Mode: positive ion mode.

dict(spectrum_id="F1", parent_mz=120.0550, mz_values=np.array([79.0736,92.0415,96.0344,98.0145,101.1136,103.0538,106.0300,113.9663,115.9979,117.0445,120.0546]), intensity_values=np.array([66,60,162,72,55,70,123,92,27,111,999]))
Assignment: Fragments with one fitting formula: 103.0538 C8H7+. No confident formula. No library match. Eluted at 156 s.

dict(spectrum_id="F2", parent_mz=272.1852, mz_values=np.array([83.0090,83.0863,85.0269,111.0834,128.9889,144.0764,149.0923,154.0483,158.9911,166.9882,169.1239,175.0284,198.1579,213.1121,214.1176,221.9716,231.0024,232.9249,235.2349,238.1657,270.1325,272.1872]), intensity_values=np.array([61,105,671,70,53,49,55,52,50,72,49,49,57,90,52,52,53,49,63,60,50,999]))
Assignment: The ion is C14H26NO4+. Eluted at 188 s.

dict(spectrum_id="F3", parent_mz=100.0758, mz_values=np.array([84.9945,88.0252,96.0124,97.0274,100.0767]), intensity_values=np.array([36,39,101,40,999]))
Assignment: The ion is C5H10NO+. Eluted at 193 s.

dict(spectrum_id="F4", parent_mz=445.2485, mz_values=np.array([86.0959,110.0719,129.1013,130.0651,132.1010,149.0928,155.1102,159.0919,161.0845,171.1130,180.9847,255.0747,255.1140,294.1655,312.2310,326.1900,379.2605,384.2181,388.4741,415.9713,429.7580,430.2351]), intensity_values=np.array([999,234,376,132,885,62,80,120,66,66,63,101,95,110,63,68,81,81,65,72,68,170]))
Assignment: Fragments with one fitting formula: 171.1130 C8H15N2O2+, 159.0919 C10H11N2+, 130.0651 C9H8N+, 86.0959 C5H12N+. No confident formula. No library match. Eluted at 200 s.

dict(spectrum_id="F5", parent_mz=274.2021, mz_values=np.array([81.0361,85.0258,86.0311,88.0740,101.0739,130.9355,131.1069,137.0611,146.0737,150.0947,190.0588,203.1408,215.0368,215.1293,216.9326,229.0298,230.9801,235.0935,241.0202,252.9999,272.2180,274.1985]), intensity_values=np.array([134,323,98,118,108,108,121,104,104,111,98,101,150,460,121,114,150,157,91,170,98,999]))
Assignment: Neutral losses: C3H9N to 215.1293. Fragments with one fitting formula: 131.1069 C7H15O2+. No confident formula. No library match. Eluted at 219 s.

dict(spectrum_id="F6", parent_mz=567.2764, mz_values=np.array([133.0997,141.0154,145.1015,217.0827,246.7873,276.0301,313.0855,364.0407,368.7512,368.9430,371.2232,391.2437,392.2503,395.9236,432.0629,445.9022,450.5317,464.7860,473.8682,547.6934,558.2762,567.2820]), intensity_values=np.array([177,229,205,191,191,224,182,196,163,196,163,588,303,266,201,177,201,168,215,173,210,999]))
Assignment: Neutral losses: C6H8O6 to 391.2437. Fragments with one fitting formula: 145.1015 C11H13+. No confident formula. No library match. Eluted at 242 s.

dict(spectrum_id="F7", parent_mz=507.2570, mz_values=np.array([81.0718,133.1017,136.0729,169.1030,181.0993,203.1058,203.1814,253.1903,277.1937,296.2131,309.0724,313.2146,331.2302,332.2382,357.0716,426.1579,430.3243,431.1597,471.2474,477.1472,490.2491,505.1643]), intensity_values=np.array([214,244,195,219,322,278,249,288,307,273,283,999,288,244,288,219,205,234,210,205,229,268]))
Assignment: Tentative composition C27H39O9+. A better scan would help confirm this. Some main peaks are unassigned, so the spectrum may be mixed. Eluted at 251 s.

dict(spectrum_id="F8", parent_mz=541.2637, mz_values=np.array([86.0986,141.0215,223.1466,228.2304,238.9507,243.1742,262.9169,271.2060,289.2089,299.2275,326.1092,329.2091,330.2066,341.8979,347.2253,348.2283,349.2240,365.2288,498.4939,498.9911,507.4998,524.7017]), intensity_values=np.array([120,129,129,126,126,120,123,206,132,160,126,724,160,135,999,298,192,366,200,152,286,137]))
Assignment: The ion is C27H41O11+. A better scan would help confirm this. Eluted at 271 s.

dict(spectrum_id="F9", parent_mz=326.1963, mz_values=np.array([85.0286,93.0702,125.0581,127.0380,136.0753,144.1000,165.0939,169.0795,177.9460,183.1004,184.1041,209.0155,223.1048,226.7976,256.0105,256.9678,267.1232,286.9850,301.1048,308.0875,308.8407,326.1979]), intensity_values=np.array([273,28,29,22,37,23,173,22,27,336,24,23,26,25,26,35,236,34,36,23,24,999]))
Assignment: Tentative composition C17H28NO5+. A better scan would help confirm this. Eluted at 279 s.

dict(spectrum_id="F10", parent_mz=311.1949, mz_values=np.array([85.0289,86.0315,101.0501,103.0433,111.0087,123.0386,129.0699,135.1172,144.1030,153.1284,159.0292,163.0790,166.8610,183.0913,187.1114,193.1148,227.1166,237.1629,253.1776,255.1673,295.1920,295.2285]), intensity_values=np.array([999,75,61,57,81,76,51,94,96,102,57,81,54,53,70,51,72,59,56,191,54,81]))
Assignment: Fragments with one fitting formula: 135.1172 C10H15+, 85.0289 C4H5O2+. No confident formula. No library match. Eluted at 312 s.

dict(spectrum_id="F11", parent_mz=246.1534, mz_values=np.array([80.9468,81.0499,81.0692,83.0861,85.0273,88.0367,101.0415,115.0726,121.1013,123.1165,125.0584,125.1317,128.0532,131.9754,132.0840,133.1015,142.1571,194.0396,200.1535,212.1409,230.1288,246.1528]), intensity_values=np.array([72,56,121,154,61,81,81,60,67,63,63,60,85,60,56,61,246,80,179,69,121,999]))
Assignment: Tentative composition C12H24NO2S+. A better scan would help confirm this. Eluted at 313 s.

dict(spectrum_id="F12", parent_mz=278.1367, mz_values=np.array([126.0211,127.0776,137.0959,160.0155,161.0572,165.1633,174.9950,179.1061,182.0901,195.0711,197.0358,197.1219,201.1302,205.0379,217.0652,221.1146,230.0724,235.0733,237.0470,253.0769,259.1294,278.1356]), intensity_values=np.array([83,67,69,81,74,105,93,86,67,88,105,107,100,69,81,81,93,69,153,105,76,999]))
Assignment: Fragments with one fitting formula: 137.0959 C9H13O+. No confident formula. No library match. Eluted at 315 s.

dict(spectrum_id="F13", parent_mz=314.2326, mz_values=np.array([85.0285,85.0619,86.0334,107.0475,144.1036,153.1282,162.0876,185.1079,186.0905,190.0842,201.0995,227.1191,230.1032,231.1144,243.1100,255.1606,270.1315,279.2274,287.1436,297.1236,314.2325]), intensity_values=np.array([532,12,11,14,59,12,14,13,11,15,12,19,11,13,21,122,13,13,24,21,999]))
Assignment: The ion is C17H32NO4+. A better scan would help confirm this. Eluted at 321 s.
Annotated peaks: 85.0285 C4H5O2+; 314.2325 C17H32NO4+ precursor

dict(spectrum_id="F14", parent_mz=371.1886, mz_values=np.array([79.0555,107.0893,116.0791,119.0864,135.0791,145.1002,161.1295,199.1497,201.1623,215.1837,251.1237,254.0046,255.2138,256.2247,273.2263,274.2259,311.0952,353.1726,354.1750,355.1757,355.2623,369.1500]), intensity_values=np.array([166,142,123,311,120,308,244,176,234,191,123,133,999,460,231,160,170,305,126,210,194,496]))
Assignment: The ion is C19H31O5S+. Some main peaks are unassigned, so the spectrum may be mixed. Eluted at 324 s.

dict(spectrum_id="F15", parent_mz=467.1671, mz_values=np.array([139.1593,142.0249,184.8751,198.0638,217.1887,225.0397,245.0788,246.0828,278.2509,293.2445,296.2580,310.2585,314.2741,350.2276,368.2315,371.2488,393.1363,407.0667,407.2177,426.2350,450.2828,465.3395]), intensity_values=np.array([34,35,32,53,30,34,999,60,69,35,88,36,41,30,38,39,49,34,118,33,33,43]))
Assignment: Tentative composition C24H28NaO8+. Eluted at 359 s.
Annotated peaks: 245.0788 C12H14NaO4+

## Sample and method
Organism: Homo sapiens
Acquired on: maXis 4G
Preparation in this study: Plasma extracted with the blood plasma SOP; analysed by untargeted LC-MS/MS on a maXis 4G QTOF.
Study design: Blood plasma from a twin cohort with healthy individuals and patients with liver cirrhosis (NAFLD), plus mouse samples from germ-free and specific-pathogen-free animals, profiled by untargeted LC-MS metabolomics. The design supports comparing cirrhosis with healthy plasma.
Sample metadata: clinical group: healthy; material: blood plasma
Dataset: Nobel twin study blood plasma
